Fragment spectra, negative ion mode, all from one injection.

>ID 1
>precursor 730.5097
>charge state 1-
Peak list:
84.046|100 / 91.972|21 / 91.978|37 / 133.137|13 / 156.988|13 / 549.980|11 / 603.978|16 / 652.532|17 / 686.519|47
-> Precursor loses CO2 to 686.519. Fragments with one fitting formula: 84.046 C4H6NO-. Retention time: 6.8 min. CE 27.5.

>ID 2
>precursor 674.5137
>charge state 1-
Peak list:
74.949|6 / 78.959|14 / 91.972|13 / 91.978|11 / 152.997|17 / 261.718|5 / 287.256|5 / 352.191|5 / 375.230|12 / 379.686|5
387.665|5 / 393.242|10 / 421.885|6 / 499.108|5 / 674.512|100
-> Ion formula probably C37H73NO7P-. Retention time: 9.2 min. CE 27.5.

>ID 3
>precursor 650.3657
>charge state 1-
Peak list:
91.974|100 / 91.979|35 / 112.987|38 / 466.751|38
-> Ion formula probably C29H58NNaO11P-. This ion alone may not settle the call. Retention time: 4.4 min. CE 27.5.

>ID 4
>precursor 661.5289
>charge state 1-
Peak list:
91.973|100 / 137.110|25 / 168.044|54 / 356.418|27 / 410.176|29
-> The ion is C36H74N2O6P-. This ion alone may not settle the call. Some main peaks are unassigned, so the spectrum may be mixed. Retention time: 7.6 min. CE 27.5.

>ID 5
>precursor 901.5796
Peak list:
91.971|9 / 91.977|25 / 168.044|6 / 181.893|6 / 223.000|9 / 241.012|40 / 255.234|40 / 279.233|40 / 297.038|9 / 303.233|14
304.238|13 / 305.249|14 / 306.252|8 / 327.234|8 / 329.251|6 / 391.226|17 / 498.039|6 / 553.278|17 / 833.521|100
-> Probably PI 39:3, C48H87O13P, as [M-H]-. Confidence 0.71. The spectrum may be mixed. Retention time: 8.2 min. CE 27.5.
Annotated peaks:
241.012 C6H10O8P-
255.234 C16H31O2-
279.233 C18H31O2-
297.038 C9H14O9P-
303.233 C20H31O2-
305.249 C20H33O2-
329.251 C22H33O2-
553.278 C25H46O11P-
833.521 C43H78O13P- loss of C5H8

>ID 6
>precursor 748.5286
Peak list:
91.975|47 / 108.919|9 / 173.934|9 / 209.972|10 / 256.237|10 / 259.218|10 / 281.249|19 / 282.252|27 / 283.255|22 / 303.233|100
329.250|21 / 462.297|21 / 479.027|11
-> Ion C43H75NO7P-, likely [M-H]- of C43H76NO7P; structure open. Likely class: Glycerophospholipids. Confidence 0.93. Retention time: 10.5 min. CE 27.5.
Annotated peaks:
281.249 C18H33O2-
303.233 C20H31O2-
329.250 C22H33O2-
462.297 C23H45NO6P-

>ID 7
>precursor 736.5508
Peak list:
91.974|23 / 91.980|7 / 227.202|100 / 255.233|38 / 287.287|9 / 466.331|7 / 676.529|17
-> Probably PC O-30:0, C38H78NO7P, as [M+HCOO]-. Confidence 0.79. Retention time: 9.7 min. CE 27.5.
Annotated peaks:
227.202 C14H27O2-
255.233 C16H31O2-
466.331 C23H49NO6P-
676.529 C37H75NO7P- loss of C2H4O2

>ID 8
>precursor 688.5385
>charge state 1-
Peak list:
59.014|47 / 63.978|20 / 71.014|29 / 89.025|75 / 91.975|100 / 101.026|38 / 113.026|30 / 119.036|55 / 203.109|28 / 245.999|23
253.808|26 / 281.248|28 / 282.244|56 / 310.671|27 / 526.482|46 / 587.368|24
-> Ion C38H74NO9-, likely [M-H]- of C38H75NO9; structure open. Confidence 0.90. Retention time: 6.7 min. CE 27.5.
Annotated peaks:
59.014 C2H3O2-
71.014 C3H3O2-
89.025 C3H5O3-
101.026 C4H5O3-
119.036 C4H7O4-
203.109 C13H15O2-
281.248 C18H33O2-
282.244 C17H32NO2-
526.482 C32H64NO4-

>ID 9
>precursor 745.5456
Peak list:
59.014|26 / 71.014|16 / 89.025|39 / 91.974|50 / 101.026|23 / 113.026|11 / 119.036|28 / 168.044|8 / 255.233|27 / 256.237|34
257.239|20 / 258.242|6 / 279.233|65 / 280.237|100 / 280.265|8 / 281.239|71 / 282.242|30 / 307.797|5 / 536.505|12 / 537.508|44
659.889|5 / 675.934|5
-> Fragments with one fitting formula: 113.026 C5H5O3-, 89.025 C3H5O3-, 71.014 C3H3O2-, 59.014 C2H3O2-. Possible markers: 89.025 (lactate). The spectrum may be mixed. Retention time: 9.1 min. CE 27.5.

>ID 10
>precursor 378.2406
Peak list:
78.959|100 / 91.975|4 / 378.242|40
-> Probably SPBP 18:1;O2, C18H38NO5P, as [M-H]-. Confidence 0.71. Retention time: 3.4 min. CE 27.5.
Annotated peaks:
78.959 O3P-
378.242 C18H37NO5P- precursor

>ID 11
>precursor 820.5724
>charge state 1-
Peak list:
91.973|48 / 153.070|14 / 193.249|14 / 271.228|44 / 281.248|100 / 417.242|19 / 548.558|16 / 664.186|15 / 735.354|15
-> Ion formula probably C43H83NO11P-. Confidence 0.55. Retention time: 8.1 min. CE 27.5.
Annotated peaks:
271.228 C16H31O3-
281.248 C18H33O2-

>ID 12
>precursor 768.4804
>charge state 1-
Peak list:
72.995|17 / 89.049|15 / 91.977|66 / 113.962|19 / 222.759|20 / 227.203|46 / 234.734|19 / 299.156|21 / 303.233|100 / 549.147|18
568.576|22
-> Ion formula probably C41H71NO10P-. Retention time: 7.1 min. CE 27.5.
Annotated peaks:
72.995 C2HO3-
227.203 C14H27O2-
303.233 C20H31O2-

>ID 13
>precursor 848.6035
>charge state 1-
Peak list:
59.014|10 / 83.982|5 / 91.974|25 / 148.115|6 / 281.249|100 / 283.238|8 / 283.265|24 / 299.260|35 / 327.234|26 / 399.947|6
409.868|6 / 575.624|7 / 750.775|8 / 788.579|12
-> Fragments with one fitting formula: 148.115 C10H14N-, 59.014 C2H3O2-. Retention time: 9.9 min. CE 27.5.

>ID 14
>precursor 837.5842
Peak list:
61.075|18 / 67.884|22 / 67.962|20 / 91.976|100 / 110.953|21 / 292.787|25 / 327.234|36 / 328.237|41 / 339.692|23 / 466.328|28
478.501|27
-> Probably PC O-38:6, C46H82NO7P, as [M+HCOO]-. What was isolated is the M+1 isotope of that ion. Confidence 0.70. Retention time: 9.7 min. CE 27.5.

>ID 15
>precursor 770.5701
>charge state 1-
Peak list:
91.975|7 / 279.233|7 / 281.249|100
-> Ion C43H81NO8P-, likely [M-H]- of C43H82NO8P; structure open. Likely class: Glycerophospholipids. Confidence 0.84. Retention time: 10.5 min. CE 27.5.
Annotated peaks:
279.233 C18H31O2-
281.249 C18H33O2-
Chance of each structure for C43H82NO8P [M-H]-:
0.11 PE-NMe2(18:1(11Z)/18:1(9Z)), CCCCCCC=CCCCCCCCCCC(=O)OCC(COP(=O)(O)OCCN(C)C)OC(=O)CCCCCCCC=CCCCCCCCC
0.89 none of these

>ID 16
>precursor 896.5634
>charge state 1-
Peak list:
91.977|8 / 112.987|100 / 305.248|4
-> Ion formula probably C48H83NO12P-. This ion alone may not settle the call. Confidence 0.74. Retention time: 9.8 min. CE 27.5.
Annotated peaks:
112.987 C4HO4-
305.248 C20H33O2-

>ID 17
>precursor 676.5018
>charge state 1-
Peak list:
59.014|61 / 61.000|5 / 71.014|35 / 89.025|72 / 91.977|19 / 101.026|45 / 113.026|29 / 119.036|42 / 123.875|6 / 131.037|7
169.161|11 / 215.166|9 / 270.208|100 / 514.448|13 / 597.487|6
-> Tentatively the lipid HexCer 30:0;O4 (C36H71NO10, [M-H]-). Confidence 0.65. Retention time: 5.4 min. CE 27.5.
Annotated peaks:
59.014 C2H3O2-
71.014 C3H3O2-
89.025 C3H5O3-
101.026 C4H5O3-
113.026 C5H5O3-
119.036 C4H7O4-
131.037 C5H7O4-
169.161 C11H21O-
215.166 C12H23O3-
270.208 C15H28NO3-
514.448 C30H60NO5-

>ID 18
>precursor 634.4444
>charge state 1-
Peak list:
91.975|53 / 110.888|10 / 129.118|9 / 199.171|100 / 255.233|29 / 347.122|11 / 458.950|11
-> Ion C33H65NO8P-, likely [M-H]- of C33H66NO8P; structure open. Confidence 0.72. Retention time: 7.4 min. CE 27.5.
Annotated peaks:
199.171 C12H23O2-
255.233 C16H31O2-

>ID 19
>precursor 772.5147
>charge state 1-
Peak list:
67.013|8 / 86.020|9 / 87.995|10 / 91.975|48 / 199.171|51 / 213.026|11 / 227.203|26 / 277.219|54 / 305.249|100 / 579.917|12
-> Ion C41H75NO10P-, likely [M+HCOO]- of C40H74NO8P; structure open. Likely class: Glycerophospholipids. Confidence 0.89. Retention time: 6.6 min. CE 27.5.
Annotated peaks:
199.171 C12H23O2-
227.203 C14H27O2-
277.219 C18H29O2-
305.249 C20H33O2-

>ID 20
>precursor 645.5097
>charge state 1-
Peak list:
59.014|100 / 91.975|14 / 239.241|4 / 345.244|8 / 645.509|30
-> Ion formula probably C40H69O6-. Confidence 0.81. Retention time: 7.2 min. CE 27.5.
Annotated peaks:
59.014 C2H3O2-
345.244 C22H33O3-
645.509 C40H69O6- precursor

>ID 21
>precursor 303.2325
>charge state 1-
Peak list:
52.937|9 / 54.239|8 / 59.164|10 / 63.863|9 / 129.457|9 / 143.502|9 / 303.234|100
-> The ion is C20H31O2-. Possibly formed in the source. Retention time: 9.3 min. CE 27.5.

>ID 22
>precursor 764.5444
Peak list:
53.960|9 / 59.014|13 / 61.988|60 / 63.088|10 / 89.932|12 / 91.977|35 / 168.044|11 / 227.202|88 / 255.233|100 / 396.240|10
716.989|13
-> Ion formula probably C40H79NO10P-. Likely class: Glycerophospholipids. Confidence 0.87. Retention time: 8.5 min. CE 27.5.
Annotated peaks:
59.014 C2H3O2-
168.044 C4H11NO4P-
227.202 C14H27O2-
255.233 C16H31O2-
396.240 C21H34NO6-

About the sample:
Organism or sample type: Mus musculus
MS platform: Thermo Q Exactive Orbitrap
Sample metadata: material: blood plasma; treatment: vehicle; medium: linoleic acid-enriched diet; diet: LA; sample source: Plasma; chromatography: Reversed phase; Thermo Acclaim C30 (150 x 2.1mm,3um)
Project: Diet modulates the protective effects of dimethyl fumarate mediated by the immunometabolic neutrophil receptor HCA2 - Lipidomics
